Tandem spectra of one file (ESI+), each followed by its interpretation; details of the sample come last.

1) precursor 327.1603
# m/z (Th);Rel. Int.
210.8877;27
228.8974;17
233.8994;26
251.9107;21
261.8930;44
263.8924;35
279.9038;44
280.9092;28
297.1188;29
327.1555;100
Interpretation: Best ion formula, uncertain: C20H23O4+. A better scan would help confirm this. Much of the strong signal is not assigned to this ion. Elutes at 788 s.

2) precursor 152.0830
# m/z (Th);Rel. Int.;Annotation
82.9432;7;
83.0601;15;C4H7N2+
95.0549;15;
110.0570;16;
110.0717;16;C5H8N3+
124.0873;18;C6H10N3+
135.0556;13;C7H7N2O+
136.0885;19;
152.0831;100;C7H10N3O+ precursor
Interpretation: Likely formula C7H9N3O ([M+H]+, ion C7H10N3O+). A better scan would help confirm this. Elutes at 789 s.
Structure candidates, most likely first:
  3-amino-7,8-dihydro-5H-imidazo[1,5-a]pyridin-6-one, Nc1ncc2n1CC(=O)CC2 as [M+H]+: 0.10
  2-amino-3,4,6,7-tetrahydrobenzimidazol-5-one, Nc1nc2c([nH]1)CC(=O)CC2 as [M+H]+: 0.03
  N-Methylhistidine, CNC(Cc1cnc[nH]1)C(=O)O as [M+H-H2O]+: 0.03
  something else: 0.84

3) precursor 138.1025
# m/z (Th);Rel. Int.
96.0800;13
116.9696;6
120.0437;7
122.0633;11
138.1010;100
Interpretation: Best ion formula, uncertain: C7H12N3+. A better scan would help confirm this. Elutes at 790 s.

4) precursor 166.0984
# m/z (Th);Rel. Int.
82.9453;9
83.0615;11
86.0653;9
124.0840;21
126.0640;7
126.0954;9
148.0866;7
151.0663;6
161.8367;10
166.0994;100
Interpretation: Mass differences fit H2O to 148.0866. By mass alone: 83.0615 C4H7N2+. Elutes at 791 s.

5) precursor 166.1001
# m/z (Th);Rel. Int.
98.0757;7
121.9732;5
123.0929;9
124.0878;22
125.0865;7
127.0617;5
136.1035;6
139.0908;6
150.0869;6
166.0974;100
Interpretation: By mass alone: 123.0929 C7H11N2+. Elutes at 792 s.

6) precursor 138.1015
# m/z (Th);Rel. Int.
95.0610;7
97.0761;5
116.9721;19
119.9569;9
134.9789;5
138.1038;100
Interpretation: Ion formula C7H12N3+; adduct and structure open. A better scan would help confirm this. Elutes at 793 s.

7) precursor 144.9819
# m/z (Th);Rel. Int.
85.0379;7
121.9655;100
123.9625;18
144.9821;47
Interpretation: Reads as inorganic or metal-containing ion. Elutes at 804 s.

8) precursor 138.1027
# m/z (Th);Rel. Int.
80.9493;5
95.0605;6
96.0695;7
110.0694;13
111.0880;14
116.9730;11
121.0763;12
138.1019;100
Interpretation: Likely formula C7H11N3 ([M+H]+, ion C7H12N3+). Elutes at 804 s.

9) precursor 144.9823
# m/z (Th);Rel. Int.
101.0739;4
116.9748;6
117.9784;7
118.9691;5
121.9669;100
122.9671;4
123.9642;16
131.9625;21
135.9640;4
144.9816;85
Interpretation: Reads as inorganic or metal-containing ion. Elutes at 805 s.

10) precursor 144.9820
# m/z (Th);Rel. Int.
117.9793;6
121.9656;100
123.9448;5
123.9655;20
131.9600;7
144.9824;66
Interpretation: Reads as inorganic or metal-containing ion. Elutes at 806 s.

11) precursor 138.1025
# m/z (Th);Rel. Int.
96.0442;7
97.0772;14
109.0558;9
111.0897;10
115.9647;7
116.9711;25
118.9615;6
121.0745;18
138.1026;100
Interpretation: Best ion formula, uncertain: C7H12N3+. Elutes at 808 s.

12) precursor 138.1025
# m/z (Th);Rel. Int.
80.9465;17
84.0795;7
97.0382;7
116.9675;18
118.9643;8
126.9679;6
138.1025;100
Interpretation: Best ion formula, uncertain: C7H12N3+. A better scan would help confirm this. Elutes at 809 s.

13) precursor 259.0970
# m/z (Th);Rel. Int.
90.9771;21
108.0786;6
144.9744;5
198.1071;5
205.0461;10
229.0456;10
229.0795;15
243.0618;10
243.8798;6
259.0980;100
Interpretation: Ion formula C15H15O4+; adduct and structure open. A better scan would help confirm this. Elutes at 809 s.

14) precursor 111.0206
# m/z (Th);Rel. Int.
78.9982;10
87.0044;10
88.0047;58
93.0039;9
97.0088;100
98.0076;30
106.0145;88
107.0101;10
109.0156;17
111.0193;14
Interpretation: Not annotated. Elutes at 810 s.

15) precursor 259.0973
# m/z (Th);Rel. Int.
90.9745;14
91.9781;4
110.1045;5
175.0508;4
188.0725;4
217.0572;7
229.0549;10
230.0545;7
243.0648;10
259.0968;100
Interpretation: Ion formula C15H15O4+; adduct and structure open. A better scan would help confirm this. Elutes at 810 s.

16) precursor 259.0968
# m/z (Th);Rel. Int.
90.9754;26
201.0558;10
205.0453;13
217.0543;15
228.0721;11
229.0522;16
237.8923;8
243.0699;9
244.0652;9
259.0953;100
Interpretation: Best ion formula, uncertain: C15H15O4+. Elutes at 811 s.

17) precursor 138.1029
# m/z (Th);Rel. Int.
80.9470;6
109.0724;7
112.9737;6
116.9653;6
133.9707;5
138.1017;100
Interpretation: Best ion formula, uncertain: C7H12N3+. Elutes at 816 s.

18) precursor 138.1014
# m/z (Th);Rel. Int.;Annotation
79.0222;11;
95.0836;5;
98.0977;8;C6H12N+
121.0765;8;C7H9N2+
138.1030;100;C7H12N3+ precursor
Interpretation: Likely formula C7H11N3 ([M+H]+, ion C7H12N3+). A better scan would help confirm this. Elutes at 819 s.
Structure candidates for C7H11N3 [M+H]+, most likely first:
  7-iminohepta-1,3,5-triene-3,4-diamine, C=CC(N)=C(N)C=CC=N: 0.12
  (2-aminophenyl)methanediamine, Nc1ccccc1C(N)N: 0.06
  4,5,6,7-tetrahydro-1H-indazol-5-amine, NC1CCc2[nH]ncc2C1: 0.04
  something else: 0.78

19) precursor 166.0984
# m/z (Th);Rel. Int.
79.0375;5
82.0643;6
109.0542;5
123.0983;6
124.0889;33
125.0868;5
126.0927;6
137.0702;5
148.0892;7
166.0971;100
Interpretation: Ion formula C8H12N3O+; adduct and structure open. A better scan would help confirm this. Elutes at 821 s.

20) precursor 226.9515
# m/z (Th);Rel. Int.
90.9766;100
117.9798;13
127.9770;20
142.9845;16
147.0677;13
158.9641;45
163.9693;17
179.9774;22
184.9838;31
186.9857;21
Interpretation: Reads as inorganic or metal-containing ion. A better scan would help confirm this. Elutes at 823 s.

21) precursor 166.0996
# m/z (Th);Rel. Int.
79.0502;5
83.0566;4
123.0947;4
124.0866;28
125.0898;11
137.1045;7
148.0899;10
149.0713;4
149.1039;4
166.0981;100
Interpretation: Mass differences fit H2O to 148.0899, HNCO to 123.0947. Elutes at 824 s.

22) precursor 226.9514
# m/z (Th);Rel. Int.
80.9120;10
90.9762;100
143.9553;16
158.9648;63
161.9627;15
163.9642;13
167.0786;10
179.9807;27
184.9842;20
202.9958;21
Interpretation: Reads as inorganic or metal-containing ion. A better scan would help confirm this. Elutes at 825 s.

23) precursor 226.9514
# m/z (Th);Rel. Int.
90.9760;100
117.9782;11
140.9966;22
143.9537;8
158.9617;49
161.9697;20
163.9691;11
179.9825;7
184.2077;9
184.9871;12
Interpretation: Reads as inorganic or metal-containing ion. A better scan would help confirm this. Elutes at 829 s.

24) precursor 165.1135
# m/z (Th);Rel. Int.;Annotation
83.0609;11;C4H7N2+
109.0411;9;
109.0757;11;C6H9N2+
122.0758;16;
123.0579;8;
123.0928;38;C7H11N2+
124.0870;63;C6H10N3+
125.0831;16;C5H9N4+
138.0915;11;
165.1149;100;C8H13N4+ precursor
Interpretation: Best ion formula, uncertain: C8H13N4+. A better scan would help confirm this. Elutes at 838 s.

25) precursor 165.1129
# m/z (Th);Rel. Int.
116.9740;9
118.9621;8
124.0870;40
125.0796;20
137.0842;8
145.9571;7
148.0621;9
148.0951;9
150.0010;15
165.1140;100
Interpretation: Best ion formula, uncertain: C8H13N4+. A better scan would help confirm this. Elutes at 839 s.

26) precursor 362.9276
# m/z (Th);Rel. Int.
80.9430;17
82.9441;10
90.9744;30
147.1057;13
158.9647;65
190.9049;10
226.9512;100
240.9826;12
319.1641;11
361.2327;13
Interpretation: Reads as inorganic or metal-containing ion. A better scan would help confirm this. Elutes at 840 s.

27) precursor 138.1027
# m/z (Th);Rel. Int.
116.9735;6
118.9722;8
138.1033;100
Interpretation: Best ion formula, uncertain: C7H12N3+. A better scan would help confirm this. Elutes at 840 s.

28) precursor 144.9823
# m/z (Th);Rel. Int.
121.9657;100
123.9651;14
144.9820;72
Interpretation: Reads as inorganic or metal-containing ion. Elutes at 842 s.

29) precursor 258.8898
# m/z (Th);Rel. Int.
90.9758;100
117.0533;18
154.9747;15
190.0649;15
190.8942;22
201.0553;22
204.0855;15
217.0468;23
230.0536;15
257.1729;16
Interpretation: Probably not a sample metabolite as such: salt cluster ion, CH5O4Cl2Na3K+. A better scan would help confirm this. Elutes at 843 s.

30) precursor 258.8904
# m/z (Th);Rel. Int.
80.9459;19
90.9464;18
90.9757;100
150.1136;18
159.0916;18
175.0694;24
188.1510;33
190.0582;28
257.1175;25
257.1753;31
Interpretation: Probably not a sample metabolite as such: salt cluster ion, CH5O4Cl2Na3K+. A better scan would help confirm this. Elutes at 844 s.

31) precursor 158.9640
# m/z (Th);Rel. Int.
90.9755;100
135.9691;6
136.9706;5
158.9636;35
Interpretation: Probably not a sample metabolite as such: salt cluster ion, C2H2O4Na3+. A better scan would help confirm this. Elutes at 848 s.

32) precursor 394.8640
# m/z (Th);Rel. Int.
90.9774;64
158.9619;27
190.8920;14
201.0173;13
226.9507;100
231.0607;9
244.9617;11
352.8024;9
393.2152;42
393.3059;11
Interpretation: Reads as inorganic or metal-containing ion. Elutes at 850 s.

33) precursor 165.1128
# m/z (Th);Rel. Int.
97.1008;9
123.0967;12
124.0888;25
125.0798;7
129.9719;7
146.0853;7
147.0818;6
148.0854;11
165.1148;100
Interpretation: Ion formula C8H13N4+; adduct and structure open. A better scan would help confirm this. Elutes at 852 s.

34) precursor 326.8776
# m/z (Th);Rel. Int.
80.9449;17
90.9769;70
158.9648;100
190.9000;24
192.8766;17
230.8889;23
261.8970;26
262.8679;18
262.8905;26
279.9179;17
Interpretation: Reads as inorganic or metal-containing ion. A better scan would help confirm this. Elutes at 854 s.

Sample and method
Organism: Citrus sinensis
Mass spectrometer: maXis 4G
Preparation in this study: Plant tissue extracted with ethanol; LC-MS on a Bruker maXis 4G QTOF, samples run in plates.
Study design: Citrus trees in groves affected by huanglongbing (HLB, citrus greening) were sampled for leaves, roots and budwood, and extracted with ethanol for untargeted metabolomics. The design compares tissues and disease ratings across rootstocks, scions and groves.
Run details: health: Sick; strain: Parson Brown; hlb disease rating: 4.5; genotype: rootstock: Sour Orange; material: Leaf
Study: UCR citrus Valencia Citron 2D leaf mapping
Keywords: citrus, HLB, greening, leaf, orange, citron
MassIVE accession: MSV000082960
